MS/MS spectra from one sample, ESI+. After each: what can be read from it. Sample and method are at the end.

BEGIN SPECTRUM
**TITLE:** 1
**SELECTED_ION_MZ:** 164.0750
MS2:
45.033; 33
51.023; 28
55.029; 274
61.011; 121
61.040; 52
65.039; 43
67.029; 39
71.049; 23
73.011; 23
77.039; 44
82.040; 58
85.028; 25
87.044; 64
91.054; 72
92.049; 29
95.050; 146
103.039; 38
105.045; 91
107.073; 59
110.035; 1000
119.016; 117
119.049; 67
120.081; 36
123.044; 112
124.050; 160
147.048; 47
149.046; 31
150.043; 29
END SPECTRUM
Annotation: Ion formula probably C6H14NO2S+. Some main peaks are unassigned, so the spectrum may be mixed. RT = 61 s

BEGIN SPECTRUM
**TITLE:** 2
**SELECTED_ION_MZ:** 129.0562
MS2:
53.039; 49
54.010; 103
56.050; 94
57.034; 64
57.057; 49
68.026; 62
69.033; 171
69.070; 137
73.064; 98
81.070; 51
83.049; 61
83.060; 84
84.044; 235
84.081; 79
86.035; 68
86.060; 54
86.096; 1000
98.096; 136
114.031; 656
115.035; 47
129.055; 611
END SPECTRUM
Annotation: Losses from the precursor: C2H4O2 to 69.033. Fragments with one fitting formula: 69.070 C5H9+, 57.034 C3H5O+. No confident formula. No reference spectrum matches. RT = 65 s

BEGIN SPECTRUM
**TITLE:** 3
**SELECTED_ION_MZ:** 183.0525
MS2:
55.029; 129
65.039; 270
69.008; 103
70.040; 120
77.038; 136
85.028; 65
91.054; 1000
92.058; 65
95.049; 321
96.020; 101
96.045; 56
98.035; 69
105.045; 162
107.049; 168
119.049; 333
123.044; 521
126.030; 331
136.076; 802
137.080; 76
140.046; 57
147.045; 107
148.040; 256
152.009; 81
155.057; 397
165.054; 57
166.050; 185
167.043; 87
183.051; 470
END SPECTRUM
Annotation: Ion C6H7N4O3+, likely [M+H]+ of C6H6N4O3; structure open. RT = 65 s

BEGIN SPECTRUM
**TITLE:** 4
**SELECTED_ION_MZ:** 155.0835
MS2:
51.023; 75 = C4H3+
53.039; 176 = C4H5+
55.053; 65 = C4H7+
56.049; 114 = C3H6N+ (loss of C4H5NO2)
65.039; 77 = C5H5+ (loss of C2H6N2O2)
67.041; 206
68.997; 79 = C3HO2+ (loss of C4H10N2)
70.065; 403 = C4H8N+ (loss of C3H3NO2)
78.034; 151 = C5H4N+ (loss of C2H7NO2)
80.049; 216 = C5H6N+ (loss of C2H5NO2)
81.045; 146 = C4H5N2+ (loss of C3H6O2)
82.052; 207
82.065; 130 = C5H8N+ (loss of C2H3NO2)
83.061; 175 = C4H7N2+ (loss of C3H4O2)
92.049; 110 = C6H6N+ (loss of CH5NO2)
93.045; 88 = C5H5N2+ (loss of C2H6O2)
96.045; 83 = C5H6NO+ (loss of C2H5NO)
108.044; 309 = C6H6NO+ (loss of CH5NO)
110.060; 299 = C6H8NO+ (loss of CH3NO)
110.071; 795
111.074; 69
112.051; 94
126.054; 107 = C6H8NO2+ (loss of CH3N)
127.086; 99 = C6H11N2O+ (loss of CO)
136.040; 223
138.128; 94
153.066; 1000
155.081; 167 = precursor
END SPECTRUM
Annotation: The ion is C7H11N2O2+. RT = 66 s

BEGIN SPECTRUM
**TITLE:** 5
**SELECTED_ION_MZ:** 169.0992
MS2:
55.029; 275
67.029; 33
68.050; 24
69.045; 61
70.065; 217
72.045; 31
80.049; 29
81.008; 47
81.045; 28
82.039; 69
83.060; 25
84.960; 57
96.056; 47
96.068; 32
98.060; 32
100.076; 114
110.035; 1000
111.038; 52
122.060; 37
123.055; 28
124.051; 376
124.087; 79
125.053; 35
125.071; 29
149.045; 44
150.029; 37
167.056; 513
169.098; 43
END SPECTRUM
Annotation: Fragments with one fitting formula: 70.065 C4H8N+, 69.045 C3H5N2+. Often a marker: 70.065 (proline immonium); isomers are possible. No confident formula. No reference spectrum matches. RT = 71 s

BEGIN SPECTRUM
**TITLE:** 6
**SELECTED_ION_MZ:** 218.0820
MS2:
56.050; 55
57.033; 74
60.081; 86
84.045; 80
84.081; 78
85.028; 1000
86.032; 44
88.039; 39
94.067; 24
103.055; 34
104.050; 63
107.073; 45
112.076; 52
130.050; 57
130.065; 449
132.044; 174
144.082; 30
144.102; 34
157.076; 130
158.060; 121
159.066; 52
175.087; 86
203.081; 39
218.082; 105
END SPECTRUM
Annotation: Losses from the precursor: C2H4O2 to 158.060. Candidate ion formulas, none certain: C12H12NO3+ (80% of fragment height). Top candidate: [M+H]+ of C12H11NO3. If C12H12NO3+: assigned ions: 158.060 C10H8NO+, 132.044 C8H6NO+, 130.065 C9H8N+, 130.050 C5H8NO3+, 104.050 C7H6N+, 85.028 C4H5O2+, 84.045 C4H6NO+, 57.033 C3H5O+, 56.050 C3H6N+. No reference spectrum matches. RT = 77 s

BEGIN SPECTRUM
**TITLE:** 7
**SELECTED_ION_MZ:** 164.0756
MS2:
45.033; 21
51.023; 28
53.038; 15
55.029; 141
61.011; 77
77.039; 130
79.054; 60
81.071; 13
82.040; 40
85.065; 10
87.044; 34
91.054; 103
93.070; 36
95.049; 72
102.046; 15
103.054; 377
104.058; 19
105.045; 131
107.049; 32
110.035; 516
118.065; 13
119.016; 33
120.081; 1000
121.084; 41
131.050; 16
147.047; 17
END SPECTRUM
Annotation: Ion formula probably C6H14NO2S+. This spectrum alone may not be enough to confirm it. Some main peaks are unassigned, so the spectrum may be mixed. RT = 90 s

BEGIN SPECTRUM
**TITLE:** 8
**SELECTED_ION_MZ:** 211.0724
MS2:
53.039; 52 = C4H5+
58.052; 184
68.049; 52 = C4H6N+
70.065; 96 = C4H8N+
80.049; 118 = C5H6N+
84.056; 114
84.960; 54
85.064; 83 = C5H9O+
86.060; 64 = C4H8NO+
91.054; 54 = C7H7+
94.065; 47 = C6H8N+
98.060; 61 = C5H8NO+
108.045; 144 = C6H6NO+
109.052; 386
109.076; 112 = C6H9N2+
110.059; 81 = C6H8NO+
114.066; 71
121.076; 57 = C7H9N2+ (loss of C2H2O4)
126.056; 44 = C6H8NO2+ (loss of C3H3NO2)
138.056; 64 = C7H8NO2+ (loss of C2H3NO2)
149.071; 61 = C8H9N2O+ (loss of CH2O3)
150.044; 114
165.066; 1000 = C8H9N2O2+ (loss of CH2O2)
166.069; 60
167.081; 68 = C8H11N2O2+ (loss of CO2)
170.080; 468
185.104; 463
211.072; 346 = precursor
END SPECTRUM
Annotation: Ion C9H11N2O4+, likely [M+H]+ of C9H10N2O4; structure open. Likely class: Carboxylic acids and derivatives. RT = 90 s.
Structure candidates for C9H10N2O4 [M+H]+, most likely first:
- 2-[(1-methyl-6-oxopyridine-3-carbonyl)amino]acetic acid, Cn1cc(C(=O)NCC(=O)O)ccc1=O: 0.23
- something else: 0.77

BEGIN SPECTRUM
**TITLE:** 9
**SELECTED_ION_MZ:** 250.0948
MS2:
67.018; 52 = C4H3O+
72.081; 81
73.084; 30
84.044; 51 = C4H6NO+
94.040; 49 = C4H4N3+
97.027; 23
110.035; 54 = C4H4N3O+
110.071; 23
118.086; 23
119.035; 148 = C5H3N4+
136.062; 1000 = C5H6N5+
137.046; 683 = C5H5N4O+
138.048; 34
250.093; 33 = precursor
END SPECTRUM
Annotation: Ion C10H12N5O3+, likely [M+H]+ of C10H11N5O3; structure open. RT = 91 s.
Structure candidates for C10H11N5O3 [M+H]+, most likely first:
- Nc1ncnc2c1ncn2C1OC(CO)C2OC21: 0.11
- Nc1ncnc2c1ncn2C1C=C(O)C(CO)O1 (in silico): 0.07
- Nc1ncnc2c1ncn2C1OC(CO)=CC1O: 0.06
- 2-(6-aminopurin-9-yl)-5-methylideneoxolane-3,4-diol, C=C1OC(n2cnc3c(N)ncnc32)C(O)C1O: 0.03
- something else: 0.73

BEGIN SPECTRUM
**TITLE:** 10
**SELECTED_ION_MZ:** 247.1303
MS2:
55.054; 105 = C4H7+
56.049; 132 = C3H6N+
58.995; 35
67.017; 25
68.050; 45 = C4H6N+
70.065; 57 = C4H8N+
72.081; 1000 = C4H10N+
73.084; 46
84.044; 843 = C4H6NO+
85.028; 25
85.048; 49
86.060; 82 = C4H8NO+
86.096; 202 = C5H12N+
87.100; 25
102.055; 31
118.086; 367 = C5H12NO2+
119.036; 58
119.089; 23
125.071; 44 = C6H9N2O+
130.050; 178 = C5H8NO3+
132.066; 181 = C5H10NO3+
136.062; 483
137.047; 26
156.102; 28
181.098; 96 = C9H13N2O2+ (loss of CH6O3)
182.027; 25
184.097; 121 = C9H14NO3+ (loss of CH5NO2)
230.103; 32
END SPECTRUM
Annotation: [M+H]+ of C10H18N2O5; best candidate, uncertain: gamma-glutamylvaline, CC(C)C(NC(=O)CCC(N)C(=O)O)C(=O)O. Likely class: Carboxylic acids and derivatives. RT = 93 s.
Structure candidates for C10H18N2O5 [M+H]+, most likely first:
- gamma-glutamylvaline, CC(C)C(NC(=O)CCC(N)C(=O)O)C(=O)O: 0.67
- 2-amino-5-[[(1S)-1-carboxybutyl]amino]-5-oxopentanoic acid, CCCC(NC(=O)CCC(N)C(=O)O)C(=O)O: 0.04
- something else: 0.29

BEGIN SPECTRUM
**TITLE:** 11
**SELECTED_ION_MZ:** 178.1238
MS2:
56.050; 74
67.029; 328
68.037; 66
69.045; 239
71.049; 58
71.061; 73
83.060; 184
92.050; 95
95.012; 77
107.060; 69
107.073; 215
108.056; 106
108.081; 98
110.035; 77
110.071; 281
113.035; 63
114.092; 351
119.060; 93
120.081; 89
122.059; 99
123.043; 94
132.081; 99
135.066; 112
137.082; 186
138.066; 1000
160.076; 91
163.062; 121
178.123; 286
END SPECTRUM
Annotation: Ion formula probably C11H16NO+. Some main peaks are unassigned, so the spectrum may be mixed. RT = 100 s

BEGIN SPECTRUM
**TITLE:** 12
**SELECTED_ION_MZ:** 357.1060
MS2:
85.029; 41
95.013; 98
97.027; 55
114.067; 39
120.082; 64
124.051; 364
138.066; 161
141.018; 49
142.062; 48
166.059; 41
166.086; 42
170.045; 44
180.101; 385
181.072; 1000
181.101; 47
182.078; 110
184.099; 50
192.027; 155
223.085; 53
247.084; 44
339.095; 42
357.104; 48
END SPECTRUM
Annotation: Losses from the precursor: C6H8O6 to 181.072. Candidate ion formulas, none certain: C13H17N4O8+ (97% of fragment height). Top candidate: [M+H]+ of C13H16N4O8. If C13H17N4O8+: assigned ions: 339.095 C13H15N4O7+, 247.084 C11H11N4O3+, 180.101 C10H14NO2+, 170.045 C7H8NO4+, 166.086 C9H12NO2+, 142.062 C5H8N3O2+, 141.018 C6H5O4+, 138.066 C6H8N3O+, 124.051 C5H6N3O+, 120.082 C8H10N+, 97.027 C5H5O2+, 95.013 C5H3O2+, 85.029 C4H5O2+. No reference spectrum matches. RT = 100 s

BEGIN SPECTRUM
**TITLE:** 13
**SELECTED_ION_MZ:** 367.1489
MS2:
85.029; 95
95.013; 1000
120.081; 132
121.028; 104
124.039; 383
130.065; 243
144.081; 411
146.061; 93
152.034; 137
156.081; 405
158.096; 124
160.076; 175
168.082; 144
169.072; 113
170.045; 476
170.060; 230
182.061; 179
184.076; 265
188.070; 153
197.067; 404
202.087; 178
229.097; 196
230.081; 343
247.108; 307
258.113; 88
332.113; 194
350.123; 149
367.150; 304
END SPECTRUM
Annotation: Probably not a sample metabolite as such: calcium adduct ion, CaC14H31O6S+. RT = 101 s

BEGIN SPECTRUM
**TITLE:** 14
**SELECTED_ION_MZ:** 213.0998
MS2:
45.034; 21
46.065; 40
55.017; 23
55.054; 20
57.045; 41 = C2H5N2+
58.028; 19
58.052; 177
70.065; 38
72.081; 92 = C4H10N+
83.060; 85 = C4H7N2+
84.056; 133 = C3H6N3+
84.960; 21
85.063; 117
93.069; 18
95.013; 60 = C5H3O2+
95.049; 17
111.055; 88 = C5H7N2O+
116.071; 42 = C5H10NO2+ (loss of C3H3N3O)
123.092; 19
124.076; 19
127.050; 61 = C5H7N2O2+ (loss of C3H6N2O)
139.003; 35
168.076; 30
169.072; 68 = C6H9N4O2+ (loss of C2H4O)
170.080; 1000
171.082; 84
185.103; 909 = C7H13N4O2+ (loss of CO)
186.107; 84
END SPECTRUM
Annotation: Ion formula probably C8H13N4O3+. This spectrum alone may not be enough to confirm it. RT = 101 s.
Structure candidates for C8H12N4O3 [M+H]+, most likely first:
- CN(C=O)c1c(N)n(C)c(=O)n(C)c1=O: 0.44
- something else: 0.56

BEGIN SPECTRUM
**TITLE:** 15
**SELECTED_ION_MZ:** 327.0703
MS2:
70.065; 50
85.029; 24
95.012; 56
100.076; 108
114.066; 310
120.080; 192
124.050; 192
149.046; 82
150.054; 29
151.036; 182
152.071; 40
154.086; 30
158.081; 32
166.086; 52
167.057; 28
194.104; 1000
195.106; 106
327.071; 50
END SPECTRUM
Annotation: Losses from the precursor: C6H8O6 to 151.036. Fragments with one fitting formula: 70.065 C4H8N+. No confident formula. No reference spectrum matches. RT = 102 s

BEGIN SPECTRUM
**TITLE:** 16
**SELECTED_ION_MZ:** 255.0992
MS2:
53.038; 25
56.050; 12
56.965; 16
57.033; 28
58.065; 15
60.081; 63 = C3H10N+
81.034; 168 = C5H5O+
83.049; 12
84.044; 244 = C4H6NO+
84.081; 26
85.028; 1000 = C4H5O2+
86.032; 41
95.013; 227 = C5H3O2+
96.016; 12
109.029; 97 = C6H5O2+
113.025; 31
126.055; 45 = C6H8NO2+
130.050; 250 = C5H8NO3+
131.054; 15
144.102; 35
188.031; 17
197.045; 55 = C9H9O5+ (loss of C2H6N2)
END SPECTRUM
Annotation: Ion formula probably C11H15N2O5+. RT = 105 s

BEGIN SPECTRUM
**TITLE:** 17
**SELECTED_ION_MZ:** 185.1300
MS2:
69.033; 37
70.065; 81 = C4H8N+ pyrrolinium (proline/pyrrolidine immonium)
95.013; 109 = C5H3O2+ (loss of C4H14N2)
98.060; 298 = C5H8NO+ (loss of C4H9NO)
99.063; 15
100.076; 79 = C5H10NO+ (loss of C4H7NO)
124.040; 31
125.108; 61 = C7H13N2+ (loss of C2H4O2)
126.091; 1000 = C7H12NO+ (*CCCN1CCCC1=O)
127.095; 77
143.118; 66 = C7H15N2O+ (loss of C2H2O)
170.080; 11
END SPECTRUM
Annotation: Likely N-[3-(2-oxopyrrolidin-1-yl)propyl]acetamide, CC(=O)NCCCN1CCCC1=O (C9H16N2O2, [M+H]+). Likely class: Pyrrolidines. RT = 107 s.
Structure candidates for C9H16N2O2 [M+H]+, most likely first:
- N-[3-(2-oxopyrrolidin-1-yl)propyl]acetamide, CC(=O)NCCCN1CCCC1=O: 0.77
- something else: 0.23

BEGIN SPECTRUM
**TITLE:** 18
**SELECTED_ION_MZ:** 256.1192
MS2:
53.038; 10
57.033; 34
60.081; 58 = C3H10N+
81.034; 70 = C5H5O+
84.045; 100 = C4H6NO+
84.081; 30
85.028; 1000 = C4H5O2+
86.032; 45
95.013; 182 = C5H3O2+
109.029; 35
113.023; 30
126.054; 11
130.050; 108 = C5H8NO3+
144.102; 29
197.045; 45 = C9H9O5+ (loss of C3H9N)
256.118; 75 = precursor
END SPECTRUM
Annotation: [M+H]+ of C12H17NO5; best candidate, uncertain: 2-furoylcarnitine, C[N+](C)(C)CC(CC(=O)[O-])OC(=O)c1ccco1. RT = 107 s.
Structure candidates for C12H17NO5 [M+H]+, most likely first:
- 2-furoylcarnitine, C[N+](C)(C)CC(CC(=O)[O-])OC(=O)c1ccco1: 0.62
- something else: 0.38

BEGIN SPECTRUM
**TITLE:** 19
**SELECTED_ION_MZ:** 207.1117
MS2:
56.964; 55
65.038; 148 = C5H5+
74.024; 518 = C2H4NO2+
77.039; 75 = C6H5+
91.054; 677 = C7H7+
92.050; 347 = C6H6N+
94.065; 1000 = C6H8N+
95.013; 87 = C5H3O2+
95.049; 52 = C6H7O+
95.069; 71
99.008; 172
104.050; 64 = C7H6N+
105.045; 91 = C6H5N2+
117.057; 195
118.066; 580 = C8H8N+ (loss of CH8NNaO2)
119.068; 65
120.044; 642 = C7H6NO+ (loss of C2H10NNaO)
120.081; 62 = C8H10N+ (loss of CH6NNaO2)
128.051; 81
132.044; 147
136.076; 579 = C8H10NO+ (loss of CH6NNaO)
146.060; 854
147.063; 57
150.055; 163
163.087; 61
174.055; 280
192.066; 58
207.111; 313 = precursor
END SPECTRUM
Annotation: Likely N-[3-(2-oxopyrrolidin-1-yl)propyl]acetamide, CC(=O)NCCCN1CCCC1=O (C9H16N2O2, [M+Na]+). Another ion of the same compound would help confirm this. RT = 108 s

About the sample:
Sample origin: Homo sapiens
MS platform: impact II
Method: reversed-phase, positive mode
Material: urine
Dose: High concentration
Study: MetaboLights MTBLS1572 - GNPS Comparison of Full-Scan, Data-Dependent, and Data-Independent Acquisition Modes in Liquid Chromatography-Mass Spectrometry Based Untargeted Metabolomics.
